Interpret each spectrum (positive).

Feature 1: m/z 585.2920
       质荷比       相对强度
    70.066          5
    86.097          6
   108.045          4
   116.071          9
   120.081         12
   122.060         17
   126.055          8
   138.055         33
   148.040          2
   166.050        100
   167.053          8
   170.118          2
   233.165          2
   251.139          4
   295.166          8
Tentative composition C30H41N4O8+. Another ion of the same compound would help confirm this. Confidence 0.52. tR 2.9 min.
Peak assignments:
  70.066 C4H8N+
  86.097 C5H12N+
  116.071 C5H10NO2+
  120.081 C8H10N+
  122.060 C7H8NO+
  126.055 C6H8NO2+
  138.055 C7H8NO2+
  166.050 C8H8NO3+
  295.166 C15H23N2O4+

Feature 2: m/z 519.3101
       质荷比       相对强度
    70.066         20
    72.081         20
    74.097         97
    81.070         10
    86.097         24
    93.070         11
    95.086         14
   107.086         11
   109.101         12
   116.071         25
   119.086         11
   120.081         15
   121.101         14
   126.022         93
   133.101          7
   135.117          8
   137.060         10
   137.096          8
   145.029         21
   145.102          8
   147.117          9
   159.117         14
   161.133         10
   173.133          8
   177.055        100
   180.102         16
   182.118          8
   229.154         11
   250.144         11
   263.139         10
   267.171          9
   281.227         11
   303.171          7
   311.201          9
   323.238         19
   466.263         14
C25H47N2O7S+; most likely C25H43NO7S as [M+NH4]+. No structure assigned. Confidence 0.80. tR 2.9 min.
Structure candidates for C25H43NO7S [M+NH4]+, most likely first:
  CC(CC(=O)NCCS(=O)(=O)O)C1CCC2C3C(O)C(O)C4CC(O)CCC4(C)C3CCC12C (in silico) (12%)
  CC(CC(=O)NCCS(=O)(=O)O)C1CCC2C3C(O)CC4CC(O)CCC4(C)C3CC(O)C12C (5%)
  not listed (83%)
Peak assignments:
  70.066 C4H8N+
  72.081 C4H10N+
  74.097 C4H12N+
  81.070 C6H9+
  86.097 C5H12N+
  93.070 C7H9+
  95.086 C7H11+
  107.086 C8H11+
  109.101 C8H13+
  116.071 C5H10NO2+
  119.086 C9H11+
  120.081 C8H10N+
  126.022 C2H8NO3S+
  133.101 C10H13+
  135.117 C10H15+
  137.060 C8H9O2+
  137.096 C9H13O+
  145.029 C9H5O2+
  145.102 C11H13+
  147.117 C11H15+
  159.117 C12H15+
  161.133 C12H17+
  173.133 C13H17+
  177.055 C10H9O3+
  180.102 C10H14NO2+
  182.118 C10H16NO2+
  229.154 C11H21N2O3+
  250.144 C14H20NO3+
  263.139 C14H19N2O3+
  267.171 C14H23N2O3+
  281.227 C21H29+
  311.201 C13H31N2O4S+
  466.263 C25H40NO5S+ loss of 2 H2O + NH3

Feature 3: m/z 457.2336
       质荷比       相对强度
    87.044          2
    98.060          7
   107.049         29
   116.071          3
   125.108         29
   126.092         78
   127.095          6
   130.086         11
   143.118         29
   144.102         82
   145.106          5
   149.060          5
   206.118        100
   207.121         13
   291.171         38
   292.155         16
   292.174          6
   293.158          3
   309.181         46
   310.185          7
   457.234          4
Tentative composition C25H33N2O6+. Confidence 0.50. tR 2.9 min.
Structure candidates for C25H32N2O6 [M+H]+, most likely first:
  O=C(O)CCCN(CCCNC(=O)CCc1ccc(O)cc1)C(=O)CCc1ccc(O)cc1 (in silico) (12%)
  not listed (88%)
Peak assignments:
  98.060 C5H8NO+
  107.049 C7H7O+
  125.108 C7H13N2+
  126.092 C7H12NO+
  130.086 C6H12NO2+
  143.118 C7H15N2O+
  144.102 C7H14NO2+
  149.060 C9H9O2+
  206.118 C12H16NO2+
  291.171 C16H23N2O3+
  292.155 C16H22NO4+
  309.181 C16H25N2O4+
  457.234 C25H33N2O6+ (precursor)

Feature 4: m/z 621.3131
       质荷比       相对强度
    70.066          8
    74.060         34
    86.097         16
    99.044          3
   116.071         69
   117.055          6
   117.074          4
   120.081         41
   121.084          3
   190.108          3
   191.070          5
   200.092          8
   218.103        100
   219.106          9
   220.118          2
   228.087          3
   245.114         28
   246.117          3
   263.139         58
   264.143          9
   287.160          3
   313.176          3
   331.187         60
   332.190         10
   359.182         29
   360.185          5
C30H45N4O10+; most likely C30H44N4O10 as [M+H]+. No structure assigned. Confidence 0.82. tR 2.9 min.
Peak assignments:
  70.066 C4H8N+
  74.060 C3H8NO+
  86.097 C5H12N+
  116.071 C5H10NO2+
  117.055 C5H9O3+
  120.081 C8H10N+
  191.070 C11H11O3+
  200.092 C9H14NO4+
  218.103 C9H16NO5+
  245.114 C10H17N2O5+
  263.139 C14H19N2O3+
  331.187 C15H27N2O6+
  359.182 C16H27N2O7+

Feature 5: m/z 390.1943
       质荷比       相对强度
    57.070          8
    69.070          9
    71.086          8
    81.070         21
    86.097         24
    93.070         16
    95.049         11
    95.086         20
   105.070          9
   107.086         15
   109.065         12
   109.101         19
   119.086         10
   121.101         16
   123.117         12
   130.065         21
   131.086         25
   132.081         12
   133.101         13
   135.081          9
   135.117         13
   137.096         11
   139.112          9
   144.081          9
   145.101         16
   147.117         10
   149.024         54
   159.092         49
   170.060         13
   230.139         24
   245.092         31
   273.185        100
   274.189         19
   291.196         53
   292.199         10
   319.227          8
Fragments with one fitting formula: 159.092 C10H11N2+, 147.117 C11H15+, 145.101 C11H13+, 144.081 C10H10N+, 139.112 C9H15O+, 137.096 C9H13O+, 135.117 C10H15+, 135.081 C9H11O+, 133.101 C10H13+, 132.081 C9H10N+, 131.086 C10H11+, 130.065 C9H8N+, 123.117 C9H15+, 119.086 C9H11+, 109.101 C8H13+, 109.065 C7H9O+, 107.086 C8H11+, 105.070 C8H9+, 95.086 C7H11+, 95.049 C6H7O+, 93.070 C7H9+, 86.097 C5H12N+, 81.070 C6H9+, 71.086 C5H11+, 69.070 C5H9+, 57.070 C4H9+. tR 2.9 min.

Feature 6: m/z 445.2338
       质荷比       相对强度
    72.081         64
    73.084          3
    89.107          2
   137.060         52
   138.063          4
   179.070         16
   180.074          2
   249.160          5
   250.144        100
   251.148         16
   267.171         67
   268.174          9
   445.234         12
[M+H]+ of C24H32N2O6; best candidate, uncertain: JBIR-94, COc1cc(CCC(=O)NCCCCNC(=O)CCc2ccc(O)c(OC)c2)ccc1O. Class: Phenols. Confidence 0.70. tR 3.0 min.
Structure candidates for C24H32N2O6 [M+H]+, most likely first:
  JBIR-94, COc1cc(CCC(=O)NCCCCNC(=O)CCc2ccc(O)c(OC)c2)ccc1O (70%)
  not listed (30%)
Peak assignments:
  72.081 C4H10N+
  137.060 C8H9O2+
  179.070 C10H11O3+
  249.160 C14H21N2O2+
  250.144 C14H20NO3+
  267.171 C14H23N2O3+
  445.234 C24H33N2O6+ (precursor)

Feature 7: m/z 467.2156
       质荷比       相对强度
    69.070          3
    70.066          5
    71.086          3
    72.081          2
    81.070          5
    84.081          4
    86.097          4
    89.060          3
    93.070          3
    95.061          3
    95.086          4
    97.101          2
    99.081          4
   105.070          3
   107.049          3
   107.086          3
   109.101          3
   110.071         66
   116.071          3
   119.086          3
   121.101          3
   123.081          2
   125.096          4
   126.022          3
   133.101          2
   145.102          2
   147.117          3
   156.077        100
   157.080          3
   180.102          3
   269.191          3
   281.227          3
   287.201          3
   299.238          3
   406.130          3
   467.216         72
Ion formula C24H32N2NaO6+; adduct and structure open. Another ion of the same compound would help confirm this. tR 3.0 min.

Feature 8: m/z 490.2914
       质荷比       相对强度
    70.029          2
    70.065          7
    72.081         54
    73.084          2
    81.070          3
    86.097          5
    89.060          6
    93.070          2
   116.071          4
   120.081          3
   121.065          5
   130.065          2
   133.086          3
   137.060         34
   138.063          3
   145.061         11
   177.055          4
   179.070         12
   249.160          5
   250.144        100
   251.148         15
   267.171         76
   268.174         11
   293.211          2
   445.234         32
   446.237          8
Tentative composition C26H40N3O6+. Confidence 0.55. tR 3.0 min.
Peak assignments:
  70.065 C4H8N+
  72.081 C4H10N+
  86.097 C5H12N+
  116.071 C5H10NO2+
  121.065 C8H9O+
  137.060 C8H9O2+
  145.061 C5H9N2O3+
  177.055 C10H9O3+
  179.070 C10H11O3+
  249.160 C14H21N2O2+
  250.144 C14H20NO3+
  267.171 C14H23N2O3+
  445.234 C24H33N2O6+ loss of C2H7N

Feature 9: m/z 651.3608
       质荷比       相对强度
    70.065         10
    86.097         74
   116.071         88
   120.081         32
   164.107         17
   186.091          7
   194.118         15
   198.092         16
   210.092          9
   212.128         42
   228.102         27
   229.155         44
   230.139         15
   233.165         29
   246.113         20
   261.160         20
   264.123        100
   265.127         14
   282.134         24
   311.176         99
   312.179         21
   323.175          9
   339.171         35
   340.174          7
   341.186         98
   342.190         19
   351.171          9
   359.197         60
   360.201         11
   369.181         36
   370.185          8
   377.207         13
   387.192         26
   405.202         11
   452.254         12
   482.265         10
Tentative composition C32H51N4O10+. Confidence 0.64. tR 3.0 min.
Peak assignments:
  70.065 C4H8N+
  86.097 C5H12N+
  116.071 C5H10NO2+
  120.081 C8H10N+
  164.107 C10H14NO+
  186.091 C12H12NO+
  194.118 C11H16NO2+
  198.092 C13H12NO+
  210.092 C14H12NO+
  212.128 C11H18NO3+
  228.102 C14H14NO2+
  229.155 C11H21N2O3+
  230.139 C11H20NO4+
  233.165 C14H21N2O+
  246.113 C14H16NO3+
  261.160 C15H21N2O2+
  264.123 C14H18NO4+
  282.134 C14H20NO5+
  311.176 C19H23N2O2+
  323.175 C20H23N2O2+
  339.171 C20H23N2O3+
  341.186 C20H25N2O3+
  351.171 C21H23N2O3+
  359.197 C20H27N2O4+
  369.181 C21H25N2O4+
  377.207 C20H29N2O5+
  387.192 C21H27N2O5+
  405.202 C21H29N2O6+

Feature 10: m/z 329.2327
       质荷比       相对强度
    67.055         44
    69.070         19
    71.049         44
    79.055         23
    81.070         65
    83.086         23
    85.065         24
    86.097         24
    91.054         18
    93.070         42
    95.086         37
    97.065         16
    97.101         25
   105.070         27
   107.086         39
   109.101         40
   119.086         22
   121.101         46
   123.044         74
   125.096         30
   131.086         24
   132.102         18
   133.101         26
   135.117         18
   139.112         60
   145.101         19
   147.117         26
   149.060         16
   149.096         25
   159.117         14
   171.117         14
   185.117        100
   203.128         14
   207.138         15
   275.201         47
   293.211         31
Losses from the precursor: 2 H2O to 293.211, 3 H2O to 275.201. Fragments with one fitting formula: 139.112 C9H15O+, 135.117 C10H15+, 125.096 C8H13O+, 123.044 C7H7O2+, 119.086 C9H11+, 109.101 C8H13+, 107.086 C8H11+, 105.070 C8H9+, 97.101 C7H13+, 97.065 C6H9O+, 95.086 C7H11+, 93.070 C7H9+, 91.054 C7H7+, 86.097 C5H12N+, 85.065 C5H9O+, 83.086 C6H11+, 81.070 C6H9+, 79.055 C6H7+, 71.049 C4H7O+, 69.070 C5H9+, 67.055 C5H7+. tR 3.0 min.

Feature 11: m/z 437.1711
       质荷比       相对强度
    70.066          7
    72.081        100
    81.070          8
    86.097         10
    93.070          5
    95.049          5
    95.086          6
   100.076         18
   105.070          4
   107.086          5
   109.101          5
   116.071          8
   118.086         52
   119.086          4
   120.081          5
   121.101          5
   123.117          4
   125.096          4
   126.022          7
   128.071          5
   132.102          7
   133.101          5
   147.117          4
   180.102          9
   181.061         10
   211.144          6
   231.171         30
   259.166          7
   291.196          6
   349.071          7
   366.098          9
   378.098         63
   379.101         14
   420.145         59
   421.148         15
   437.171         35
Tentative composition C24H25N2O6+. A better scan would help confirm this. Confidence 0.78. tR 3.0 min.
Peak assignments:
  70.066 C4H8N+
  72.081 C4H10N+
  81.070 C6H9+
  86.097 C5H12N+
  93.070 C7H9+
  95.049 C6H7O+
  95.086 C7H11+
  100.076 C5H10NO+
  107.086 C8H11+
  109.101 C8H13+
  116.071 C5H10NO2+
  118.086 C5H12NO2+
  119.086 C9H11+
  120.081 C8H10N+
  128.071 C6H10NO2+
  132.102 C6H14NO2+
  133.101 C10H13+
  147.117 C11H15+
  180.102 C10H14NO2+
  181.061 C8H9N2O3+
  349.071 C20H13O6+ loss of C4H12N2
  366.098 C20H16NO6+ loss of C4H9N
  378.098 C21H16NO6+ loss of C3H9N
  420.145 C24H22NO6+ loss of NH3
  437.171 C24H25N2O6+ (precursor)

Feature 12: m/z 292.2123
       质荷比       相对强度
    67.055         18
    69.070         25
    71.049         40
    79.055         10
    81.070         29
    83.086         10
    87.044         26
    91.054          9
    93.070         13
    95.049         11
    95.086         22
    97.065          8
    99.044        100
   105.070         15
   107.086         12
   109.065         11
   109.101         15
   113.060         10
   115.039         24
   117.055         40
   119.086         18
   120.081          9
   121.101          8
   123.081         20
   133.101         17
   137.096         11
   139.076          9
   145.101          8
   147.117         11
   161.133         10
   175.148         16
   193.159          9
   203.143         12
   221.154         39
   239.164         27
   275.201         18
Tentatively the lipid FA 14:1;O3 (C14H26O5, [M+NH4]+). Confidence 0.71. tR 3.0 min.
Peak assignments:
  67.055 C5H7+
  69.070 C5H9+
  71.049 C4H7O+
  79.055 C6H7+
  81.070 C6H9+
  83.086 C6H11+
  87.044 C4H7O2+
  91.054 C7H7+
  93.070 C7H9+
  95.049 C6H7O+
  95.086 C7H11+
  97.065 C6H9O+
  99.044 C5H7O2+
  105.070 C8H9+
  107.086 C8H11+
  109.065 C7H9O+
  109.101 C8H13+
  113.060 C6H9O2+
  115.039 C5H7O3+
  117.055 C5H9O3+
  119.086 C9H11+
  123.081 C8H11O+
  133.101 C10H13+
  137.096 C9H13O+
  139.076 C8H11O2+
  145.101 C11H13+
  147.117 C11H15+
  161.133 C12H17+
  175.148 C13H19+
  193.159 C13H21O+ loss of CH9NO4
  203.143 C14H19O+ loss of H11NO4
  221.154 C14H21O2+ loss of H9NO3
  239.164 C14H23O3+ loss of 2 H2O + NH3

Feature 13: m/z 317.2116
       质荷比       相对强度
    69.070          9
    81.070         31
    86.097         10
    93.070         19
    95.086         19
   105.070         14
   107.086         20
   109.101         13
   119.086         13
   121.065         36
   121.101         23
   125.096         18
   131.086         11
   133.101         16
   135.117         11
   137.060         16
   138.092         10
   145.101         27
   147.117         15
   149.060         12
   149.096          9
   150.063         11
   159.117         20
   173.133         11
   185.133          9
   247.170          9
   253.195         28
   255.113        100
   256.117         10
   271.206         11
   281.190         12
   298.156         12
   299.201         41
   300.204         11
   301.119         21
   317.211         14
C20H29O3+; most likely C20H28O3 as [M+H]+. No structure assigned. Confidence 0.82. tR 3.0 min.
Peak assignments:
  69.070 C5H9+
  81.070 C6H9+
  93.070 C7H9+
  95.086 C7H11+
  105.070 C8H9+
  107.086 C8H11+
  109.101 C8H13+
  119.086 C9H11+
  121.065 C8H9O+
  125.096 C8H13O+
  131.086 C10H11+
  133.101 C10H13+
  135.117 C10H15+
  137.060 C8H9O2+
  145.101 C11H13+
  147.117 C11H15+
  149.060 C9H9O2+
  149.096 C10H13O+
  159.117 C12H15+
  173.133 C13H17+
  185.133 C14H17+
  247.170 C16H23O2+ loss of C4H6O
  253.195 C19H25+ loss of CH2O2 + H2O
  271.206 C19H27O+ loss of CH2O2
  281.190 C20H25O+ loss of 2 H2O
  299.201 C20H27O2+ loss of H2O
  317.211 C20H29O3+ (precursor)

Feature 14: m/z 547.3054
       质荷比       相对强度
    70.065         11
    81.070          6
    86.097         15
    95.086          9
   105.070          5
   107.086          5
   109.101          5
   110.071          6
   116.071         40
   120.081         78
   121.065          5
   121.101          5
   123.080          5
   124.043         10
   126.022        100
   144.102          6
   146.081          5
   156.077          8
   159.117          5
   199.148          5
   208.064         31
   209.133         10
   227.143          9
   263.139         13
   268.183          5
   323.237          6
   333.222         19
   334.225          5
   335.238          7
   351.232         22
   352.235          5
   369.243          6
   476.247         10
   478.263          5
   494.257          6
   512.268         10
Tentative composition C26H47N2O8S+. Confidence 0.54. tR 3.0 min.
Structure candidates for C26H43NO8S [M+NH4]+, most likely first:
  CC(C=CC(=O)NCCS(=O)(=O)O)C1CCC2C3C(O)C(O)C4CC(O)CCC4(C)C3CC(O)C12C (14%)
  not listed (86%)
Peak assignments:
  70.065 C4H8N+
  81.070 C6H9+
  86.097 C5H12N+
  95.086 C7H11+
  105.070 C8H9+
  107.086 C8H11+
  109.101 C8H13+
  116.071 C5H10NO2+
  120.081 C8H10N+
  121.065 C8H9O+
  123.080 C8H11O+
  124.043 C3H10NO2S+
  126.022 C2H8NO3S+
  144.102 C7H14NO2+
  146.081 C6H12NO3+
  159.117 C12H15+
  199.148 C15H19+
  208.064 C7H14NO4S+
  227.143 C16H19O+
  263.139 C14H19N2O3+
  476.247 C26H38NO5S+ loss of H9NO3
  494.257 C26H40NO6S+ loss of 2 H2O + NH3
  512.268 C26H42NO7S+ loss of H2O + NH3

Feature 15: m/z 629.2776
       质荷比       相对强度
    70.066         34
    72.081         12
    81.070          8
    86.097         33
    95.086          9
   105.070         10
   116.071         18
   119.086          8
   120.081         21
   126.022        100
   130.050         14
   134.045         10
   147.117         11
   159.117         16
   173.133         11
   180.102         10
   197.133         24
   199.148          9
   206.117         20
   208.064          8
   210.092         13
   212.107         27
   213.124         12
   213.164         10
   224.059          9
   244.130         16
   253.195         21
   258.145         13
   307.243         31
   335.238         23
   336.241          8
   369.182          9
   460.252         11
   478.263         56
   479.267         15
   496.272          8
C26H49N2O11S2+; most likely C26H45NO11S2 as [M+NH4]+. No structure assigned. Class: Steroids and steroid derivatives. Confidence 0.84. tR 3.0 min.
Peak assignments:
  70.066 C4H8N+
  72.081 C4H10N+
  81.070 C6H9+
  86.097 C5H12N+
  95.086 C7H11+
  105.070 C8H9+
  116.071 C5H10NO2+
  119.086 C9H11+
  120.081 C8H10N+
  126.022 C2H8NO3S+
  130.050 C5H8NO3+
  134.045 C4H8NO4+
  147.117 C11H15+
  159.117 C12H15+
  173.133 C13H17+
  180.102 C10H14NO2+
  197.133 C15H17+
  199.148 C15H19+
  206.117 C12H16NO2+
  208.064 C7H14NO4S+
  210.092 C14H12NO+
  212.107 C14H14NO+
  213.124 C10H17N2O3+
  213.164 C16H21+
  224.059 C7H14NO5S+
  253.195 C19H25+
  258.145 C17H22S+•

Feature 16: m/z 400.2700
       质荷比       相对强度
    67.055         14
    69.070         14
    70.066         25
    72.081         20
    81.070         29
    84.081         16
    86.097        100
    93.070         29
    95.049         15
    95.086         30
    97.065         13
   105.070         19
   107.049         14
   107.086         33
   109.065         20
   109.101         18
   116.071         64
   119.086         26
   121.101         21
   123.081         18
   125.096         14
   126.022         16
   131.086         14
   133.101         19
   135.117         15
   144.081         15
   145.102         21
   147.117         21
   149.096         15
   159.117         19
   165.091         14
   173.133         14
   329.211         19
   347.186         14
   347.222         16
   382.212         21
Tentative composition C21H38NO6+. Confidence 0.67. tR 3.0 min.
Peak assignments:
  67.055 C5H7+
  69.070 C5H9+
  81.070 C6H9+
  93.070 C7H9+
  95.049 C6H7O+
  95.086 C7H11+
  97.065 C6H9O+
  105.070 C8H9+
  107.049 C7H7O+
  107.086 C8H11+
  109.065 C7H9O+
  109.101 C8H13+
  119.086 C9H11+
  123.081 C8H11O+
  125.096 C8H13O+
  131.086 C10H11+
  133.101 C10H13+
  135.117 C10H15+
  145.102 C11H13+
  147.117 C11H15+
  149.096 C10H13O+
  159.117 C12H15+
  165.091 C10H13O2+
  173.133 C13H17+
  329.211 C21H29O3+ loss of H9NO3
  347.222 C21H31O4+ loss of 2 H2O + NH3

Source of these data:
Species: Mus musculus
MS platform: Q Exactive
Study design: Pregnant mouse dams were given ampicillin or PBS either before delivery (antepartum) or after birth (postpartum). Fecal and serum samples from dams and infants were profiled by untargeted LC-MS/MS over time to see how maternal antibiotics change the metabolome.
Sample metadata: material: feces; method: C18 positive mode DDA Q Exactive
Title: Maternal Infant Mouse Antibiotics
